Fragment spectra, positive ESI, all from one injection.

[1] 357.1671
++++ [>50%] | 83.086 [C6H11+],101.096 [C6H13O+],156.990 [C2H6O6P+],257.078 [C8H18O7P+ (loss of C6H12O)]
+++ [20-50%] | 98.985 [H4O4P+],138.979 [C2H4O5P+],183.005 [C4H8O6P+ (loss of C10H22O2)],201.016 [C4H10O7P+ (loss of C10H20O)]
++ [5-20%] | 84.089,95.086 [C7H11+],102.101,125.000 [C2H6O4P+],160.099,258.082
+ [<5%] | 81.070 [C6H9+],93.071,107.086 [C8H11+],110.984 [CH4O4P+],125.096
-> C14H30O8P+; most likely C14H29O8P as [M+H]+. No structure assigned. Retention 4.2 min.

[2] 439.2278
++++ [>50%] | 439.228 [precursor]
++ [5-20%] | 81.070 [C6H9+],83.086 [C6H11+],93.070 [C7H9+],95.050 [C6H7O+],95.086 [C7H11+],99.046,107.086 [C8H11+],109.065 [C7H9O+],109.102 [C8H13+],111.081 [C7H11O+],119.087,121.103,123.081,125.096,133.101 [C10H13+],135.117 [C10H15+],149.096 [C10H13O+],163.112 [C11H15O+],211.094 [C9H16NaO4+],213.115,227.127 [C12H19O4+]
-> C21H36NaO8+; most likely C21H36O8 as [M+Na]+. No structure assigned. A better scan would help confirm this. Retention 4.2 min.

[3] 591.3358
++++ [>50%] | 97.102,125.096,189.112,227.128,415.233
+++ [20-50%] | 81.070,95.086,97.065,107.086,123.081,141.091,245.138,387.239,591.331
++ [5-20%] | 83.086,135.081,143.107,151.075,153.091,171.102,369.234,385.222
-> Formula candidates: C29H51O12+ (96% of fragment height). If right, neutral C29H50O12, [M+H]+. Assuming C29H51O12+: fragment formulas: 415.233 C21H35O8+, 387.239 C20H35O7+, 385.222 C20H33O7+, 245.138 C12H21O5+, 227.128 C12H19O4+, 189.112 C9H17O4+, 171.102 C9H15O3+, 153.091 C9H13O2+, 151.075 C9H11O2+, 143.107 C8H15O2+, 141.091 C8H13O2+, 107.086 C8H11+, 97.102 C7H13+, 97.065 C6H9O+, 95.086 C7H11+, 83.086 C6H11+, 81.070 C6H9+. Retention 4.3 min.

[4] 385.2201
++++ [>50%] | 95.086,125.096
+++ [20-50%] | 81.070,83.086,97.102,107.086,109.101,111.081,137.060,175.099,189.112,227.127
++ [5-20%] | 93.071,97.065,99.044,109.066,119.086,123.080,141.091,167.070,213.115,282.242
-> Low-mass fragments fit 141.091 C8H13O2+, 119.086 C9H11+, 111.081 C7H11O+, 109.101 C8H13+, 107.086 C8H11+, 99.044 C5H7O2+, 97.102 C7H13+, 97.065 C6H9O+, 95.086 C7H11+, 83.086 C6H11+, 81.070 C6H9+. Formula candidates: C20H33O7+ (84% of fragment height). Retention 4.1 min.

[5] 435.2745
++++ [>50%] | 435.272 [precursor]
++ [5-20%] | 97.102 [C7H13+],109.101 [C8H13+],125.096,173.117 [C9H17O3+],189.112 [C9H17O4+],227.128 [C12H19O4+],228.131,229.143 [C12H21O4+],245.138 [C12H21O5+ (loss of C13H18O)],399.238,400.241
+ [<5%] | 81.070 [C6H9+],83.086 [C6H11+],93.071,95.086 [C7H11+],107.086 [C8H11+],119.086 [C9H11+],155.109,230.146,246.142,319.187
-> Best ion formula, uncertain: C25H39O6+. This spectrum alone may not be enough to confirm it. Retention 4.3 min.

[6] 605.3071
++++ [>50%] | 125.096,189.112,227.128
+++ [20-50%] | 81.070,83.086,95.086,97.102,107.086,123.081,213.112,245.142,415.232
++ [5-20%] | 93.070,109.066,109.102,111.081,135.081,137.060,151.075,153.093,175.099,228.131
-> Best ion formula, uncertain: C29H47O13+. The selected precursor is its M+2 isotope peak. Retention 4.3 min.

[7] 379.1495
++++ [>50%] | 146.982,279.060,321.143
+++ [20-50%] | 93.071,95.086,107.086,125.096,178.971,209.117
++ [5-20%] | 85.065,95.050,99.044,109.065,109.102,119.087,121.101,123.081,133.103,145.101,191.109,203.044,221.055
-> Low-mass fragments fit 145.101 C11H13+, 121.101 C9H13+, 109.102 C8H13+, 109.065 C7H9O+, 107.086 C8H11+, 99.044 C5H7O2+, 95.086 C7H11+, 95.050 C6H7O+, 85.065 C5H9O+. Retention 4.2 min.

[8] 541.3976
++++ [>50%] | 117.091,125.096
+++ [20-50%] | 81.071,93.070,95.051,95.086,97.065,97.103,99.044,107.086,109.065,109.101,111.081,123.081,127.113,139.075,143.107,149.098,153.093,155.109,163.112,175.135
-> Low-mass fragments fit 117.091 C6H13O2+, 111.081 C7H11O+, 109.101 C8H13+, 109.065 C7H9O+, 107.086 C8H11+, 99.044 C5H7O2+, 97.065 C6H9O+, 95.086 C7H11+, 93.070 C7H9+, 81.071 C6H9+. Formula candidates: C33H53N2O4+ (82% of fragment height). Retention 4.3 min.

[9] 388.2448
++++ [>50%] | 243.099 [C8H20O6P+ (loss of C8H19NO)],343.188 [C14H32O7P+ (loss of C2H7N)]
+++ [20-50%] | 83.086 [C6H11+],98.985 [H4O4P+],101.096 [C6H13O+],143.010 [C2H8O5P+]
++ [5-20%] | 89.060 [C4H9O2+],125.000 [C2H6O4P+],199.073 [C6H16O5P+ (loss of C10H23NO2)],244.102,344.191
+ [<5%] | 95.086 [C7H11+],125.096,187.036 [C4H12O6P+],299.162 [C12H28O6P+ (loss of C4H11NO)]
-> C16H39NO7P+; most likely C16H35O7P as [M+NH4]+. No structure assigned. Retention 4.1 min.

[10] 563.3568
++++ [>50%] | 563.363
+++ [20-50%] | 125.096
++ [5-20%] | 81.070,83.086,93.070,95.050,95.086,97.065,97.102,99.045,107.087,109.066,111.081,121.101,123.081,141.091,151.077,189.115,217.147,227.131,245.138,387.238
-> Low-mass fragments fit 141.091 C8H13O2+, 121.101 C9H13+, 111.081 C7H11O+, 97.102 C7H13+, 97.065 C6H9O+, 95.086 C7H11+, 95.050 C6H7O+, 93.070 C7H9+, 83.086 C6H11+, 81.070 C6H9+. Retention 4.1 min.

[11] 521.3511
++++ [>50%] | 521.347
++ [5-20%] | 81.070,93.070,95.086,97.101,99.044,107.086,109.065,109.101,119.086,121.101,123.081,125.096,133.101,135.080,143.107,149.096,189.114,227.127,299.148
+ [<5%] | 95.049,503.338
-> Low-mass fragments fit 149.096 C10H13O+, 143.107 C8H15O2+, 133.101 C10H13+, 121.101 C9H13+, 119.086 C9H11+, 109.101 C8H13+, 109.065 C7H9O+, 107.086 C8H11+, 99.044 C5H7O2+, 97.101 C7H13+, 95.086 C7H11+, 95.049 C6H7O+, 93.070 C7H9+, 81.070 C6H9+. Retention 4.1 min.

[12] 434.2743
++++ [>50%] | 109.101 [C8H13+],189.112 [C9H17O4+],227.128 [C12H19O4+],229.143 [C12H21O4+],245.138 [C12H21O5+ (loss of C9H19NO3)],399.238 [C21H35O7+ (loss of H2O + NH3)]
+++ [20-50%] | 97.102 [C7H13+],125.096,400.241
++ [5-20%] | 81.070 [C6H9+],83.086 [C6H11+],93.070 [C7H9+],95.086 [C7H11+],107.086 [C8H11+],119.086 [C9H11+],135.080,155.107 [C9H15O2+],171.102 [C9H15O3+],173.117 [C9H17O3+],228.131,230.147,246.142
-> C21H40NO8+; most likely C21H36O8 as [M+NH4]+. No structure assigned. Retention 4.3 min.

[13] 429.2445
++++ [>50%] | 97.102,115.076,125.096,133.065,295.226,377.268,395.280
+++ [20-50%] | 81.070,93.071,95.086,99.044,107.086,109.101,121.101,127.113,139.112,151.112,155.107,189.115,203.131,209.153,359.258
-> Low-mass fragments fit 121.101 C9H13+, 115.076 C6H11O2+, 109.101 C8H13+, 107.086 C8H11+, 99.044 C5H7O2+, 97.102 C7H13+, 95.086 C7H11+, 81.070 C6H9+. Retention 4.2 min.

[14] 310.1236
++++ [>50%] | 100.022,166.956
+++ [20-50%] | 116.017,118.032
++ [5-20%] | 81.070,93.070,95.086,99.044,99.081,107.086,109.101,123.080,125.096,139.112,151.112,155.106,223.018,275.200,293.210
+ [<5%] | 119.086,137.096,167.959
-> Low-mass fragments fit 109.101 C8H13+, 107.086 C8H11+, 99.081 C6H11O+, 99.044 C5H7O2+, 95.086 C7H11+, 93.070 C7H9+, 81.070 C6H9+. Retention 4.2 min.

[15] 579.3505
++++ [>50%] | 579.352 [precursor]
+++ [20-50%] | 125.096
++ [5-20%] | 81.070 [C6H9+],93.070 [C7H9+],95.050 [C6H7O+],95.086 [C7H11+],97.065 [C6H9O+],97.102 [C7H13+],99.045 [C5H7O2+],107.086 [C8H11+],109.065 [C7H9O+],111.081 [C7H11O+],123.081,135.081,139.075 [C8H11O2+],153.091 [C9H13O2+],184.073 [C9H12O4+•],189.114,227.131,363.213,387.239 [C20H35O7+ (loss of C12H16O2)],463.266
-> Best ion formula, uncertain: C32H51O9+. A better scan would help confirm this. Retention 4.3 min.

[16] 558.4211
++++ [>50%] | 117.091 [C6H13O2+]
+++ [20-50%] | 175.133 [C9H19O3+]
++ [5-20%] | 81.071,89.060 [C4H9O2+ (*COC(C)CO)],95.086 [C7H11+],97.065 [C6H9O+],99.044 [C5H7O2+],99.081 [C6H11O+],107.086 [C8H11+],109.066,109.101 [C8H13+],115.076 [C6H11O2+],118.096,123.081,125.096,133.103,143.107 [C8H15O2+],233.174 [C12H25O4+],447.347
+ [<5%] | 93.071,95.051,176.136
-> [M+NH4]+ of C27H56O10, probably PPG (9), CC(O)COC(C)COC(C)COC(C)COC(C)COC(C)COC(C)COC(C)COC(C)CO. Retention 4.2 min.
Ranked candidates for C27H56O10 [M+NH4]+: PPG (9), CC(O)COC(C)COC(C)COC(C)COC(C)COC(C)COC(C)COC(C)COC(C)CO (0.82); none of these (0.18)

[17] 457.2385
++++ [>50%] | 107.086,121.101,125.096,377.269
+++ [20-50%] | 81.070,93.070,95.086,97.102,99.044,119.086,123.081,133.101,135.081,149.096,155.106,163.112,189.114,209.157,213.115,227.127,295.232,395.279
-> Low-mass fragments fit 133.101 C10H13+, 121.101 C9H13+, 119.086 C9H11+, 107.086 C8H11+, 99.044 C5H7O2+, 97.102 C7H13+, 95.086 C7H11+, 93.070 C7H9+, 81.070 C6H9+. Retention 4.2 min.

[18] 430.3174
++++ [>50%] | 107.086 [C8H11+],125.096,295.226 [C18H31O3+ (loss of C5H13NO3)],377.268 [C23H37O4+ (loss of 2 H2O + NH3)],395.281 [C23H39O5+ (loss of H2O + NH3)]
+++ [20-50%] | 81.070 [C6H9+],93.070 [C7H9+],95.086 [C7H11+],97.103,99.045 [C5H7O2+],109.101 [C8H13+],115.076 [C6H11O2+],121.103,123.081,127.112 [C8H15O+],133.101 [C10H13+],151.112 [C10H15O+],155.107 [C9H15O2+],165.127 [C11H17O+],209.153 [C13H21O2+],277.216,359.258 [C23H35O3+ (loss of H9NO3)]
-> C23H44NO6+; most likely C23H40O6 as [M+NH4]+. No structure assigned. A better scan would help confirm this. Retention 4.2 min.

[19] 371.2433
++++ [>50%] | 109.101 [C8H13+],371.241 [precursor]
+++ [20-50%] | 97.102 [C7H13+],125.096,173.117 [C9H17O3+ (loss of C11H18O3)]
++ [5-20%] | 79.055 [C6H7+],81.070 [C6H9+],83.086 [C6H11+],93.070 [C7H9+],95.086 [C7H11+],99.044 [C5H7O2+],107.086 [C8H11+],111.081 [C7H11O+],119.086 [C9H11+],137.096 [C9H13O+],143.107 [C8H15O2+],155.109,167.070 [C9H11O3+],199.132 [C11H19O3+ (loss of C9H16O3)],229.143 [C12H21O4+ (loss of C8H14O2)],329.193,353.231 [C20H33O5+ (loss of H2O)]
-> Best ion formula, uncertain: C20H35O6+. A better scan would help confirm this. Retention 4.2 min.

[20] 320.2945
++++ [>50%] | 320.295 [precursor]
+++ [20-50%] | 91.055 [C7H7+]
++ [5-20%] | 95.086 [C7H11+],136.112 [C9H14N+ (loss of C12H24O)],183.174 [C12H23O+ (loss of C9H15N)],212.240,228.232 [C14H30NO+ (loss of C7H8)]
+ [<5%] | 81.070 [C6H9+],83.087,85.066,92.058,93.071,97.102 [C7H13+],107.086 [C8H11+],109.065 [C7H9O+],109.101 [C8H13+],119.087,125.096,127.112 [C8H15O+ (loss of C13H23N)],137.096 [C9H13O+ (loss of C12H25N)],155.106,303.199
-> Best ion formula, uncertain: C21H38NO+. Retention 4.3 min.
Ranked candidates for C21H37NO [M+H]+: Funtumidine, CC(O)C1CCC2C3CCC4CC(N)CCC4(C)C3CCC12C (0.10); 2-azatricyclo[11.7.1.13,11]docosan-12-one, O=C1C2CCCCCCCC(C2)NC2CCCCCCCC1C2 (0.04); N-propan-2-yloctadeca-9,12,15-trienamide, CCC=CCC=CCC=CCCCCCCCC(=O)NC(C)C (0.04); none of these (0.82)

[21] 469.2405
++++ [>50%] | 97.102 [C7H13+],125.096,469.240 [precursor]
+++ [20-50%] | 81.070 [C6H9+],83.086 [C6H11+],93.070 [C7H9+],107.086 [C8H11+],133.101 [C10H13+],161.096 [C11H13O+],189.115,227.127 [C12H19O4+]
++ [5-20%] | 91.056,95.086 [C7H11+],105.070 [C8H9+],109.103,111.081 [C7H11O+],119.086 [C9H11+],135.080,151.112 [C10H15O+],179.107 [C11H15O2+],189.094,225.111
-> C22H38NaO9+; most likely C22H38O9 as [M+Na]+. No structure assigned. A better scan would help confirm this. Retention 4.2 min.

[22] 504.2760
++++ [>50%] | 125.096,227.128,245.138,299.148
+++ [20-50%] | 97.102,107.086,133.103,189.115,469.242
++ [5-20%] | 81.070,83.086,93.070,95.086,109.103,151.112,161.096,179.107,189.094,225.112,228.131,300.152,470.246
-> Low-mass fragments fit 151.112 C10H15O+, 107.086 C8H11+, 97.102 C7H13+, 95.086 C7H11+, 93.070 C7H9+, 83.086 C6H11+, 81.070 C6H9+. Retention 4.2 min.

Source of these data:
Listed for the study as a whole: Homo sapiens, environmental samples
MS platform: Orbitrap (Q-Exactive)
Study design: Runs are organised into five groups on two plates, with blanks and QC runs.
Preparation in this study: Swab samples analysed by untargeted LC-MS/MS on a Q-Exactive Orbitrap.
Material: swab
Repository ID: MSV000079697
